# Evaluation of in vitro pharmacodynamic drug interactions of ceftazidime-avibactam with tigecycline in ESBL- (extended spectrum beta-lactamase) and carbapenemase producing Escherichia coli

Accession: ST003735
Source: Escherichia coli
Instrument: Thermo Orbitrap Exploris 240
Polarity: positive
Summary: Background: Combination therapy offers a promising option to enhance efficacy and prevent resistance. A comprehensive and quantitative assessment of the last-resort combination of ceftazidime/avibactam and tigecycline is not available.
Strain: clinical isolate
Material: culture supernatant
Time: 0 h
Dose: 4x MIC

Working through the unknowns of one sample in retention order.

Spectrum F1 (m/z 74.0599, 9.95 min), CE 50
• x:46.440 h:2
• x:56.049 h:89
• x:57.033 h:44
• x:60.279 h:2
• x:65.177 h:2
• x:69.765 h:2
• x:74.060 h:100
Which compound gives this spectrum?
C3H8NO+; most likely C3H7NO as [M+H]+. No structure assigned.
Peak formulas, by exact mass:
- 56.049: C3H6N+ (loss of H2O)
- 57.033: C3H5O+ (loss of NH3)
- 74.060: precursor
Possible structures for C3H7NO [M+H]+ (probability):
- Aminoacetone, CC(=O)CN: 0.39
- Propanamide, CCC(N)=O: 0.09
- 2-aminoprop-2-en-1-ol, C=C(N)CO: 0.03
- something else: 0.49

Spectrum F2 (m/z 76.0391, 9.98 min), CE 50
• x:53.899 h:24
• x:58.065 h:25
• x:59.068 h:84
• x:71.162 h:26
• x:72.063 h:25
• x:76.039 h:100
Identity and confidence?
Tentative composition C2H6NO2+. Some main peaks are unassigned, so the spectrum may be mixed.

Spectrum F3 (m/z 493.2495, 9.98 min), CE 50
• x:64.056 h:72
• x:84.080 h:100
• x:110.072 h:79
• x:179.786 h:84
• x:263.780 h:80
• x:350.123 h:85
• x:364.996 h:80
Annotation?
Tentative composition C20H37N4O10+. Another ion of the same compound would help confirm this. Some main peaks are unassigned, so the spectrum may be mixed.

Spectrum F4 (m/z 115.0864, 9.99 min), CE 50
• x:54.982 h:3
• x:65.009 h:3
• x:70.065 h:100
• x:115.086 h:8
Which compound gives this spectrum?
C5H11N2O+; most likely C5H10N2O as [M+H]+. No structure assigned. Class: Carboxylic acids and derivatives.
Peak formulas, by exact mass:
- 70.065: C4H8N+ (loss of CH3NO)
- 115.086: precursor
Possible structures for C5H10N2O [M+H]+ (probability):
- prolinamide, NC(=O)C1CCCN1: 0.32
- something else: 0.68

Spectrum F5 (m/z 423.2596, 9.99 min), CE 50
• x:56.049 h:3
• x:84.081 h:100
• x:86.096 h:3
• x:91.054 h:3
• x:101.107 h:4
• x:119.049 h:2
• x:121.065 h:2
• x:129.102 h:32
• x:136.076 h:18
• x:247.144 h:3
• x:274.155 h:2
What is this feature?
C21H35N4O5+; most likely C21H34N4O5 as [M+H]+. No structure assigned. Class: Polypeptides.
Peak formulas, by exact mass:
- 84.081: C5H10N+
- 129.102: C6H13N2O+
- 136.076: C8H10NO+
Possible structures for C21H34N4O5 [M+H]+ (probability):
- Lys-Tyr-Leu, CC(C)CC(NC(=O)C(Cc1ccc(O)cc1)NC(=O)C(N)CCCCN)C(=O)O: 0.30
- Lys-Tyr-Ile, CCC(C)C(NC(=O)C(Cc1ccc(O)cc1)NC(=O)C(N)CCCCN)C(=O)O: 0.14
- something else: 0.56

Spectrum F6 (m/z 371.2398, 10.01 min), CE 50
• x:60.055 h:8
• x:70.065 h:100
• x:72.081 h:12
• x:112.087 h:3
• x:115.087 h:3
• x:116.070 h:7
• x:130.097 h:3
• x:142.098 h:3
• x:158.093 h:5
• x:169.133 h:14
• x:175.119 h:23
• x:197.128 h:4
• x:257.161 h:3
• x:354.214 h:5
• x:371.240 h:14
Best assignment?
[M+H]+ of C16H30N6O4; a weak lead is prolylvalylarginine, CC(C)C(NC(=O)C1CCCN1)C(=O)NC(CCCN=C(N)N)C(=O)O or something close to it. Class: Polypeptides.
Peak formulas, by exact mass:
- 70.065: C4H8N+
- 72.081: C4H10N+
- 116.070: C5H10NO2+
- 158.093: C6H12N3O2+
- 169.133: C9H17N2O+
- 175.119: C6H15N4O2+
- 354.214: C16H28N5O4+ (loss of NH3)
- 371.240: precursor
Possible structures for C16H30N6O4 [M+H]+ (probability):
- prolylvalylarginine, CC(C)C(NC(=O)C1CCCN1)C(=O)NC(CCCN=C(N)N)C(=O)O: 0.66
- something else: 0.34

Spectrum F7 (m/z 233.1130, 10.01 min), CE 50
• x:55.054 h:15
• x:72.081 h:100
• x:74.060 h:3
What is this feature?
[M+H]+ of C9H16N2O5; probably H-val-asp-oh, CC(C)C(N)C(=O)NC(CC(=O)O)C(=O)O or a near isomer. Class: Carboxylic acids and derivatives.
Peak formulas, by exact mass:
- 55.054: C4H7+
- 72.081: C4H10N+
Possible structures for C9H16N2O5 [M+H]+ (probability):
- H-val-asp-oh, CC(C)C(N)C(=O)NC(CC(=O)O)C(=O)O: 0.72
- something else: 0.28

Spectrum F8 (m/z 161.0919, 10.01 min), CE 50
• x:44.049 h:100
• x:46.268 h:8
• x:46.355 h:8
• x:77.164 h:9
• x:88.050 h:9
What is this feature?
[M+H]+ of C6H12N2O3; a weak lead is alanyl-L-alanine, CC(N)C(=O)NC(C)C(=O)O or something close to it. Class: Carboxylic acids and derivatives. A better scan would help confirm this.
Peak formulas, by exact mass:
- 44.049: C2H6N+
Possible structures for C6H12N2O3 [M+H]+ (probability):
- alanyl-L-alanine, CC(N)C(=O)NC(C)C(=O)O: 0.40
- something else: 0.60

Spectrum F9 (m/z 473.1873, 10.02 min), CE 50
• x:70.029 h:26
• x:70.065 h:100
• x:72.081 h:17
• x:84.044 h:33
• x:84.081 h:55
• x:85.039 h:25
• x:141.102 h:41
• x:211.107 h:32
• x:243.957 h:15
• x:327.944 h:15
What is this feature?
Small ions: 141.102 C7H13N2O+, 85.039 C3H5N2O+, 84.081 C5H10N+, 84.044 C4H6NO+, 72.081 C4H10N+, 70.065 C4H8N+, 70.029 C3H4NO+. Often a marker: 84.081 (lysine or pipecolate immonium), 84.044 (glutamate or glutamine fragment), 70.065 (proline immonium); isomers are possible. Formula candidates: C19H29N4O10+ (87% of fragment height).

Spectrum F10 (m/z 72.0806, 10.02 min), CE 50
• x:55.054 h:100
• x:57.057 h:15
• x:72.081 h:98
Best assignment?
Ion formula C4H10N+; adduct and structure open. Possibly formed in the source.
Peak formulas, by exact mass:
- 55.054: C4H7+ (loss of NH3)
- 72.081: precursor

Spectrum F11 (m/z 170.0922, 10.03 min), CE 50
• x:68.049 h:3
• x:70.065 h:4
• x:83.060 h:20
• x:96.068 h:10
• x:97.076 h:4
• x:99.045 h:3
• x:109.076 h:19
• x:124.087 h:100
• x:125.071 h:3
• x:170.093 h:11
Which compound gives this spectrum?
Likely 1-Methyl-L-histidine, Cn1cnc(CC(N)C(=O)O)c1 (C7H11N3O2, [M+H]+).
Peak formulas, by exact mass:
- 70.065: C4H8N+
- 83.060: C4H7N2+ (loss of C3H5NO2)
- 97.076: C5H9N2+ (loss of C2H3NO2)
- 109.076: C6H9N2+ (loss of CH3NO2)
- 124.087: C6H10N3+ (loss of CH2O2)
- 170.093: precursor
Possible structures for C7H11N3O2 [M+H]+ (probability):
- 1-Methyl-L-histidine, Cn1cnc(CC(N)C(=O)O)c1: 0.87
- something else: 0.13

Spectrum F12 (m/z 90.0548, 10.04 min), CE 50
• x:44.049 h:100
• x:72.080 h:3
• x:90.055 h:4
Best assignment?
Ion formula C3H8NO2+; adduct and structure open. Class: Carboxylic acids and derivatives. Possibly formed in the source.
Peak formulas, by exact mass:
- 44.049: C2H6N+ (loss of CH2O2)
- 90.055: precursor

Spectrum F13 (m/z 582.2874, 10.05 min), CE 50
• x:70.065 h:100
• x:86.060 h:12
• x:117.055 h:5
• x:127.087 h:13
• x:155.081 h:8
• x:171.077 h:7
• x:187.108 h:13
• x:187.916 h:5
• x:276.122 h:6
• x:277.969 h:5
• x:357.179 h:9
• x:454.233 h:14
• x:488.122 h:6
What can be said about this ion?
Tentative composition C25H40N7O9+.
Peak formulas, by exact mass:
- 70.065: C4H8N+
- 86.060: C4H8NO+
- 117.055: C5H9O3+
- 127.087: C6H11N2O+
- 155.081: C7H11N2O2+
- 171.077: C7H11N2O3+
- 187.108: C8H15N2O3+
- 276.122: C15H18NO4+
- 454.233: C23H30N6O4+•

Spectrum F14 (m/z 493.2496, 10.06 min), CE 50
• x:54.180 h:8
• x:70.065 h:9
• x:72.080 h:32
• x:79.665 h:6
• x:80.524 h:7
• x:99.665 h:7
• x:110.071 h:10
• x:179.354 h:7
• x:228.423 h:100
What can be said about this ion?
Ion formula C20H37N4O10+; adduct and structure open. Another ion of the same compound would help confirm this. Some main peaks are unassigned, so the spectrum may be mixed.

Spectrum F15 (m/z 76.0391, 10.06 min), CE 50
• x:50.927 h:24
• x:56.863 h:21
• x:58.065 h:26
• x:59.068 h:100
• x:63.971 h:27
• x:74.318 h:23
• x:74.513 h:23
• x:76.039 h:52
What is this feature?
Tentative composition C2H6NO2+. Some main peaks are unassigned, so the spectrum may be mixed.

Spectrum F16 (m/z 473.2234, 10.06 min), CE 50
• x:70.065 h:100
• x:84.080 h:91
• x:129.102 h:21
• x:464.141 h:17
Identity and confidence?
C20H33N4O9+; most likely C20H32N4O9 as [M+H]+. No structure assigned.
Peak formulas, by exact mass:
- 70.065: C4H8N+
- 84.080: C5H10N+
- 129.102: C6H13N2O+

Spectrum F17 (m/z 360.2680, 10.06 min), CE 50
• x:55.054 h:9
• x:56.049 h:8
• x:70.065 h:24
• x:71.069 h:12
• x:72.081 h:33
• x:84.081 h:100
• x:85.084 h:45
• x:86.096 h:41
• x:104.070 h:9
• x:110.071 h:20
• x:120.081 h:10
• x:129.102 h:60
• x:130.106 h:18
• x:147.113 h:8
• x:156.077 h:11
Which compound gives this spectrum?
C17H35N4O4+; most likely C17H34N4O4 as [M+H]+. No structure assigned. What was isolated is the M+1 isotope of that ion.

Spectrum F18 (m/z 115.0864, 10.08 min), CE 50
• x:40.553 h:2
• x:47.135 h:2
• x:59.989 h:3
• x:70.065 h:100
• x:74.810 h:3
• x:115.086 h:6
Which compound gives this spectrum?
Ion formula C5H11N2O+; adduct and structure open. A better scan would help confirm this.
Peak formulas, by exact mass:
- 70.065: C4H8N+ (loss of CH3NO)
- 115.086: precursor
Possible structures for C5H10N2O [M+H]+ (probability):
- prolinamide, NC(=O)C1CCCN1: 0.22
- something else: 0.78

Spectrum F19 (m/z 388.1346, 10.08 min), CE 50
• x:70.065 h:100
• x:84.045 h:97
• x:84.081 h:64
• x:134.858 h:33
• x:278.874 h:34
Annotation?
Tentative composition C15H22N3O9+. A better scan would help confirm this.
Peak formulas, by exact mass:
- 70.065: C4H8N+
- 84.045: C4H6NO+
- 84.081: C5H10N+
Possible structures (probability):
- H-Glu-Glu-Glu-OH, NC(CCC(=O)O)C(=O)NC(CCC(=O)O)C(=O)NC(CCC(=O)O)C(=O)O as [M+H-H2O]+: 0.30
- O=C(O)CCC(NC(=O)C(CCC(=O)O)NC(=O)C1CCC(=O)N1)C(=O)O as [M+H]+ (in silico): 0.04
- something else: 0.66
